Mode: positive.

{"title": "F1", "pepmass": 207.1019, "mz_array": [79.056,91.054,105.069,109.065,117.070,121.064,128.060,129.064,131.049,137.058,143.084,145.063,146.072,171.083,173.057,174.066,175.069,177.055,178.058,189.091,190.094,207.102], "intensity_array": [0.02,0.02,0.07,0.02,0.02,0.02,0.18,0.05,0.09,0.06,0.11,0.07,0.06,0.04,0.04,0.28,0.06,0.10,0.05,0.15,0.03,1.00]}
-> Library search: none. No formula scored well. Neutral losses: H2O to 189.091. By mass alone: 117.070 C9H9+. RT 13.8 min.

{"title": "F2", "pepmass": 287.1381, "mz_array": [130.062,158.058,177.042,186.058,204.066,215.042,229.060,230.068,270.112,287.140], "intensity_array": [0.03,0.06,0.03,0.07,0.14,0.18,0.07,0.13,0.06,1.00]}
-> Likely formula C16H18N2O3 ([M+H]+, ion C16H19N2O3+). (p = 0.89). RT 14.0 min.
Fragment ions: 204.066 C11H10NO3+ loss of C5H9N; 229.060 C12H9N2O3+ loss of C4H10; 270.112 C16H16NO3+ loss of NH3; 287.140 C16H19N2O3+ precursor
Chance of each structure for C16H18N2O3 [M+H]+: 0.09 Quinolactacin C, CCC(C)C1(O)NC(=O)c2c1n(C)c1ccccc1c2=O; 0.05 Quinolactacin D1/D2, CC(C)CC1(O)NC(=O)c2c1n(C)c1ccccc1c2=O; 0.86 none of these

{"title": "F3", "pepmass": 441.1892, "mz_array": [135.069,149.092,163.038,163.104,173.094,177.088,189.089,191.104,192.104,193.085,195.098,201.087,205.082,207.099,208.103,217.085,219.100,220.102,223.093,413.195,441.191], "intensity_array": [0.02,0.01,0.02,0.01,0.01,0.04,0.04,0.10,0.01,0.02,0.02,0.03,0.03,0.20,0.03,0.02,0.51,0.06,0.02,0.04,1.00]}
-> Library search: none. No formula scored well. RT 17.9 min.

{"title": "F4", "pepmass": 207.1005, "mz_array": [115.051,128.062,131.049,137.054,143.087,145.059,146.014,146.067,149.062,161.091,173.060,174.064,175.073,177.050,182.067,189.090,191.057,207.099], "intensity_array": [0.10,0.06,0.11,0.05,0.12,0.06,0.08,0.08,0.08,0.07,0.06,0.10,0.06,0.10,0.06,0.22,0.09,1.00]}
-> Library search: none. No formula scored well. Neutral losses: H2O to 189.090, CH4O to 175.073. RT 14.3 min.

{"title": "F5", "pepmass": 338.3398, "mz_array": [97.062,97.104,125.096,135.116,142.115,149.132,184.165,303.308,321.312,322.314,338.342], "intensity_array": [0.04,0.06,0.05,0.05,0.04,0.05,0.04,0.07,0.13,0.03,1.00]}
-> Best ion formula, uncertain: C22H44NO+. (p = 0.82). RT 17.6 min.
Fragment ions: 125.096 C8H13O+; 135.116 C10H15+; 149.132 C11H17+; 303.308 C22H39+ loss of H2O + NH3; 321.312 C22H41O+ loss of NH3; 338.342 C22H44NO+ precursor

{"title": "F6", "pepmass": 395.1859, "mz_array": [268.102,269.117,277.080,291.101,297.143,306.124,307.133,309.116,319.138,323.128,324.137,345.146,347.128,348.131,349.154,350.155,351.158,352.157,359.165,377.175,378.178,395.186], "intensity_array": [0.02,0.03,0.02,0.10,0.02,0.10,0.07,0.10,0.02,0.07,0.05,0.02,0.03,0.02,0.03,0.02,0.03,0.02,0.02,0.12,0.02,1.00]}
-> Best ion formula, uncertain: C24H27O5+. (p = 0.56). RT 16.6 min.
Fragment ions: 269.117 C17H17O3+; 291.101 C19H15O3+; 307.133 C20H19O3+ loss of C4H8O2; 323.128 C20H19O4+ loss of C4H8O; 345.146 C23H21O3+ loss of CH6O2; 347.128 C22H19O4+ loss of C2H8O; 351.158 C22H23O4+ loss of C2H4O; 359.165 C24H23O3+ loss of 2 H2O; 377.175 C24H25O4+ loss of H2O; 395.186 C24H27O5+ precursor

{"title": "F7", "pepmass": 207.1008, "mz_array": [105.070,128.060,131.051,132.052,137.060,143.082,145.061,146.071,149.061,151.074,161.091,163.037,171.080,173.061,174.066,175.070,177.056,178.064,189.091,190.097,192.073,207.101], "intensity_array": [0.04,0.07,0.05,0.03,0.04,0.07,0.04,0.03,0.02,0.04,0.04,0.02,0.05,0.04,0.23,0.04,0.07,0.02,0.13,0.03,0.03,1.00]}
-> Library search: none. No formula scored well. Neutral losses: H2O to 189.091, 2 H2O to 171.080. RT 14.0 min.

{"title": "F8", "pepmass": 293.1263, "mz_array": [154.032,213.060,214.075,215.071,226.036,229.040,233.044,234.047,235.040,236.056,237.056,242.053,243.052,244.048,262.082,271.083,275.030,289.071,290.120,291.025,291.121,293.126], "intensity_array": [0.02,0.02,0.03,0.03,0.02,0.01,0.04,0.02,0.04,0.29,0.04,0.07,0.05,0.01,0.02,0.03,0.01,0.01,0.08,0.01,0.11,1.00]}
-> Composition C16H18N2NaO2+; not identified further. This ion alone may not settle the call. RT 13.6 min.

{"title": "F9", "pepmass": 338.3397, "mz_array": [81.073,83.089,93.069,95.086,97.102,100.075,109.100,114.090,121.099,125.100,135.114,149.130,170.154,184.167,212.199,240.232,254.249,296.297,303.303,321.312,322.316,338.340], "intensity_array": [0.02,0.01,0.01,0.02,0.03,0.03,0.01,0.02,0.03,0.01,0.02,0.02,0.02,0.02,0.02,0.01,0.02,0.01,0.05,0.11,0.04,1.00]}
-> Best ion formula, uncertain: C22H44NO+. RT 17.7 min.

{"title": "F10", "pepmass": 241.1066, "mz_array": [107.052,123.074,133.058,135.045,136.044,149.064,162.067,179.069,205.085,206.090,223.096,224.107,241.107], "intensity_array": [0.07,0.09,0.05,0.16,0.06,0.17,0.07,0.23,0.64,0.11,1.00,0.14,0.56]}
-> Likely formula C12H16O5 ([M+H]+, ion C12H17O5+). This scan alone may not settle the call. (p = 0.93). RT 13.2 min.
Fragment ions: 135.045 C8H7O2+; 179.069 C10H11O3+ loss of C2H6O2; 205.085 C12H13O3+ loss of 2 H2O; 223.096 C12H15O4+ loss of H2O; 241.107 C12H17O5+ precursor
Chance of each structure for C12H16O5 [M+H]+: 0.09 CMPF, CCCc1oc(CCC(=O)O)c(C(=O)O)c1C; 0.08 phenol A acid, Cc1c(C(C)C(C)O)cc(O)c(C(=O)O)c1O; 0.05 2,5-dipropylfuran-3,4-dicarboxylic acid, CCCc1oc(CCC)c(C(=O)O)c1C(=O)O; 0.78 none of these

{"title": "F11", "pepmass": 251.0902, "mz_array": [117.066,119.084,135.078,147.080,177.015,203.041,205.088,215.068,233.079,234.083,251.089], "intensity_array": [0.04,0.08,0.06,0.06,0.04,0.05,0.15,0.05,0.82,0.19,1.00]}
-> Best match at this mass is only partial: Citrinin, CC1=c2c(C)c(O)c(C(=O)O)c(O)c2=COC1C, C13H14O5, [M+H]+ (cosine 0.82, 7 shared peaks). No formula scored well. Neutral losses: H2O to 233.079. RT 16.4 min.

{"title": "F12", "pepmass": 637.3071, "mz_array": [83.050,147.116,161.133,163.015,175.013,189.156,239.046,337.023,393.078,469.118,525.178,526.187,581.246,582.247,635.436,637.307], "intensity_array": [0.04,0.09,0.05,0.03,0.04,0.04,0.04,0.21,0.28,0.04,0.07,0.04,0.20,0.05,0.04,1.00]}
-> Best ion formula, uncertain: C23H46N6NaO13+. (p = 0.55). RT 18.3 min.
Fragment ions: 83.050 C5H7O+; 161.133 C12H17+; 393.078 C11H18N2NaO12+; 469.118 C11H22N6NaO13+; 525.178 C15H30N6NaO13+; 581.246 C19H38N6NaO13+ loss of C4H8; 637.307 C23H46N6NaO13+ precursor

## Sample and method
Organisms in the study include: Eurotium cristatum, Cladosporium tenuissimum, Penicillium sp., Penicillium oxalicum
Sample metadata: medium: potato dextrose agar; treatment: EGCG bioconversion by fungus
Project: 15 fungal isolates bioconversion EGCG
Keywords: flavan-3-ol B-ring fission analogues, Fuzhuan brick tea, dark teas, solid-state fermentation system, fungi, inclusion complexation
